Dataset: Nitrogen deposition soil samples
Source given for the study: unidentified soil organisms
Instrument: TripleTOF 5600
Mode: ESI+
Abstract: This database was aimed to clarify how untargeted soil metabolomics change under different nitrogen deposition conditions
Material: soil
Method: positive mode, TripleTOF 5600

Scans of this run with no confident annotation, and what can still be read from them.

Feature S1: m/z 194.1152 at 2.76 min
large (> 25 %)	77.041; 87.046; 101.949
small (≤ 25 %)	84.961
Ion formula C9H17NNaO2+; adduct and structure open. This ion alone may not settle the call.

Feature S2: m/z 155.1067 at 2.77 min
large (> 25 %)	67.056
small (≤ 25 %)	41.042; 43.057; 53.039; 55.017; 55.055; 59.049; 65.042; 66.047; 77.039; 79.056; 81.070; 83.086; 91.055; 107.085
Ion C9H15O2+, likely [M+H]+ of C9H14O2; structure open.

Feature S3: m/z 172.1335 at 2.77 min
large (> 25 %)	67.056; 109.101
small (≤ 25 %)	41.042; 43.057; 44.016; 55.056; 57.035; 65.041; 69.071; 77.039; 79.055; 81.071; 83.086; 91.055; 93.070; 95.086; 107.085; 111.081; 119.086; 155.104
Ion formula C9H18NO2+; adduct and structure open.

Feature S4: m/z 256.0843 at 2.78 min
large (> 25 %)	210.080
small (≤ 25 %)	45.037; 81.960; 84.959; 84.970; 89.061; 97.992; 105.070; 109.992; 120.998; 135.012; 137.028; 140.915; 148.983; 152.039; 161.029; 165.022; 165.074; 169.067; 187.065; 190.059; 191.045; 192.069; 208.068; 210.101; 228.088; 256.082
Likely calcium adduct ion: CaC10H18NO4+.

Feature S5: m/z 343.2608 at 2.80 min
large (> 25 %)	109.100; 155.110; 172.132 [C9H18NO2+]
small (≤ 25 %)	67.055 [C5H7+]; 91.054 [C7H7+]
Ion formula probably C18H35N2O4+. This scan alone may not settle the call.

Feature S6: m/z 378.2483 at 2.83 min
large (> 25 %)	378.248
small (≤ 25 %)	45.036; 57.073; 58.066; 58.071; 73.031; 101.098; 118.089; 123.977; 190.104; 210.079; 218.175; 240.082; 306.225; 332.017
Ion formula probably C18H36NO7+. This scan alone may not settle the call.

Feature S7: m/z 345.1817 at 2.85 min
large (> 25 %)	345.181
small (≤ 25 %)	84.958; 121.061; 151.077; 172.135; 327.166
Ion formula probably C19H25N2O4+. This scan alone may not settle the call.

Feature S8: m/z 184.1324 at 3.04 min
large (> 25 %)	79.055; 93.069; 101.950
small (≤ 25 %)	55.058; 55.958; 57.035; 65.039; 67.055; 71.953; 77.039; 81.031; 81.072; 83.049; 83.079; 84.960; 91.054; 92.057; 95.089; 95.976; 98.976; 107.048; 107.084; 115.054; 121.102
Ion formula C10H18NO2+; adduct and structure open. Some main peaks are unassigned, so the spectrum may be mixed.
